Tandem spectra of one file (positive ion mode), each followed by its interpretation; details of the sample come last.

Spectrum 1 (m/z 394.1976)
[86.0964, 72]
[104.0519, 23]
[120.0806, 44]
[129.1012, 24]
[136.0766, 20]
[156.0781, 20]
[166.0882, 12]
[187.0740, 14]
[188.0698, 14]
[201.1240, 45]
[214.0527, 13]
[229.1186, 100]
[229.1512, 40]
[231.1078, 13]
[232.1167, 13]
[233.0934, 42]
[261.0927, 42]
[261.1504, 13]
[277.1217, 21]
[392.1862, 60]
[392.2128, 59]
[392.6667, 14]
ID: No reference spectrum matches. No formula scored well. By mass alone: 136.0766 C8H10NO+, 86.0964 C5H12N+. Commonly read as 136.0766 (tyrosine immonium), 86.0964 (leucine or isoleucine immonium), though other structures fit. Eluted at 127 s.

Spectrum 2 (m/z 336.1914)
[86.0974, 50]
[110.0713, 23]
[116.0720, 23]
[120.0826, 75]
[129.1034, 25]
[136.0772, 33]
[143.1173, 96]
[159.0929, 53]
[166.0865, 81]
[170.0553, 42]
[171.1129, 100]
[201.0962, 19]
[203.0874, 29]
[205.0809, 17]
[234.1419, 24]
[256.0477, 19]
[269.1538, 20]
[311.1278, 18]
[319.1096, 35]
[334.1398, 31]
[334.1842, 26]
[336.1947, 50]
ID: Tentative composition C17H26N3O4+. Eluted at 127 s.
Peak assignments: 336.1947 C17H26N3O4+ (precursor); 203.0874 C16H11+ (loss of CH15N3O4); 171.1129 C8H15N2O2+ (loss of C9H11NO2); 170.0553 C6H8N3O3+ (loss of C11H18O); 166.0865 C9H12NO2+ (loss of C8H14N2O2); 159.0929 C10H11N2+ (loss of C7H15NO4); 143.1173 C7H15N2O+ (loss of C10H11NO3); 136.0772 C8H10NO+; 129.1034 C6H13N2O+; 116.0720 C5H10NO2+; 110.0713 C5H8N3+; 86.0974 C5H12N+
Structure candidates for C17H25N3O4 [M+H]+, most likely first: 0.29 Gly-Leu-Phe, CC(C)CC(NC(=O)CN)C(=O)NC(Cc1ccccc1)C(=O)O; 0.08 Leu-Gly-Phe, CC(C)CC(N)C(=O)NCC(=O)NC(Cc1ccccc1)C(=O)O; 0.05 Gly-Ile-Phe, CCC(C)C(NC(=O)CN)C(=O)NC(Cc1ccccc1)C(=O)O; 0.04 Ile-Gly-Phe, CCC(C)C(N)C(=O)NCC(=O)NC(Cc1ccccc1)C(=O)O; 0.54 other

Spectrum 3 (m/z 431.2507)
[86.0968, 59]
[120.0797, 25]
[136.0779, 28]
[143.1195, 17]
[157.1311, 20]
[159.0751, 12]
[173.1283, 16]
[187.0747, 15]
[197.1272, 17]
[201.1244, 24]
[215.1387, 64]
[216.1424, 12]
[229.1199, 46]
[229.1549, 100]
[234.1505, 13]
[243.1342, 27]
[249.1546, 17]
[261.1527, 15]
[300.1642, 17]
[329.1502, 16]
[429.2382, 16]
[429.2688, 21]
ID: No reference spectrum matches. No formula scored well. By mass alone: 86.0968 C5H12N+. Commonly read as 86.0968 (leucine or isoleucine immonium), though other structures fit. Eluted at 126 s.

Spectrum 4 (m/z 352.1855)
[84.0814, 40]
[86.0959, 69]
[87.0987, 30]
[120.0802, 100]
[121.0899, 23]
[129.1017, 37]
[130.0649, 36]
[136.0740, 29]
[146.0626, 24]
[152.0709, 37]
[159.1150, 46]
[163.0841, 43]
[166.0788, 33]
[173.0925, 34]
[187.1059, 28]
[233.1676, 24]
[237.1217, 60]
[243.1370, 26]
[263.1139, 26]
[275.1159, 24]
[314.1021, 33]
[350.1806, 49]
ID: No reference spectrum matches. No formula scored well. By mass alone: 86.0959 C5H12N+, 84.0814 C5H10N+. Commonly read as 86.0959 (leucine or isoleucine immonium), 84.0814 (lysine or pipecolate immonium), though other structures fit. Eluted at 125 s.

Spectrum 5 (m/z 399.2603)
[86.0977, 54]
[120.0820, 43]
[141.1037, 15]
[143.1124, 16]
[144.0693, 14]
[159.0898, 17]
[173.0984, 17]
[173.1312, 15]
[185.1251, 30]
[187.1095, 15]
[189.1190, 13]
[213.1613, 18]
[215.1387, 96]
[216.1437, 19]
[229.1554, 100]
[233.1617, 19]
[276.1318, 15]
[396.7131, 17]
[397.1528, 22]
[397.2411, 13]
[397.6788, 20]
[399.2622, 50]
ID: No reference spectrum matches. No formula scored well. By mass alone: 141.1037 C7H13N2O+, 120.0820 C8H10N+, 86.0977 C5H12N+. Commonly read as 120.0820 (phenylalanine immonium), 86.0977 (leucine or isoleucine immonium), though other structures fit. Eluted at 126 s.

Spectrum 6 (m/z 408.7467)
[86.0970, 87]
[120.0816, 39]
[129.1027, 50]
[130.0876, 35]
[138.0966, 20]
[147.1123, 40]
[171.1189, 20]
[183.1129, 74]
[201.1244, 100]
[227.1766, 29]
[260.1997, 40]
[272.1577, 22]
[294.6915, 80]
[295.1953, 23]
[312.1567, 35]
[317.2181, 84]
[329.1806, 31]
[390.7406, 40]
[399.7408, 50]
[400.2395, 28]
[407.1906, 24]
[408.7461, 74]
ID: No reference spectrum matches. No formula scored well. By mass alone: 147.1123 C6H15N2O2+, 130.0876 C6H12NO2+, 120.0816 C8H10N+, 86.0970 C5H12N+. Commonly read as 120.0816 (phenylalanine immonium), 86.0970 (leucine or isoleucine immonium), though other structures fit. Eluted at 127 s.

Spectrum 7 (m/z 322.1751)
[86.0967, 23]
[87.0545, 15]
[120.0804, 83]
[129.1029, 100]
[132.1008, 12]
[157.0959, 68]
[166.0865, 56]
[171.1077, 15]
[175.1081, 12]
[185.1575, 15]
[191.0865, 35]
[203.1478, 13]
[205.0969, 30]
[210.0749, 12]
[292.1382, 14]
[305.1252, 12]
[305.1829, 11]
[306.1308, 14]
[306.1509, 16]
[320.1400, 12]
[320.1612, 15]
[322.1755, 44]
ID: Tentative composition C16H24N3O4+. Eluted at 126 s.
Peak assignments: 322.1755 C16H24N3O4+ (precursor); 210.0749 C10H12NO4+ (loss of C6H12N2); 205.0969 C11H13N2O2+ (loss of C5H11NO2); 191.0865 C15H11+ (loss of CH13N3O4); 175.1081 C7H15N2O3+ (loss of C9H9NO); 166.0865 C9H12NO2+ (loss of C7H12N2O2); 132.1008 C6H14NO2+ (loss of C10H10N2O2); 129.1029 C6H13N2O+ (loss of C10H11NO3); 120.0804 C8H10N+; 87.0545 C3H7N2O+; 86.0967 C5H12N+

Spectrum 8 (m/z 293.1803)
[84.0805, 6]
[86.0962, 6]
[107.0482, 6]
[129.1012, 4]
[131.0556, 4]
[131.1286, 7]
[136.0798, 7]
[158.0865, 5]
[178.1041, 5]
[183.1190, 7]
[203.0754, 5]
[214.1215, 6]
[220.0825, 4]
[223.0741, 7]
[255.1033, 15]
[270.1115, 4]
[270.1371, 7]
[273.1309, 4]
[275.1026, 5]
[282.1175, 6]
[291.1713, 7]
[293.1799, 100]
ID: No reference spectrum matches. No formula scored well. Neutral losses: C6H10O5 to 131.1286. By mass alone: 131.1286 C5H15N4+, 86.0962 C5H12N+, 84.0805 C5H10N+. Commonly read as 84.0805 (lysine or pipecolate immonium), though other structures fit. Eluted at 121 s.

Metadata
Organism: Mus musculus
Instrument: Bruker impact HD (Q-TOF)
Preparation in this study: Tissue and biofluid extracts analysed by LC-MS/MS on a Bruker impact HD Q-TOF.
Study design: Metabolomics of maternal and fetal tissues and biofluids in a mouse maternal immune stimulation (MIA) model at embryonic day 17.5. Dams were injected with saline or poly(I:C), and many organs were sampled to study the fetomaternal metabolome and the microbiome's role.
Time: embryonic day 17.5
Treatment: poly(I:C) (maternal immune stimulation)
Study: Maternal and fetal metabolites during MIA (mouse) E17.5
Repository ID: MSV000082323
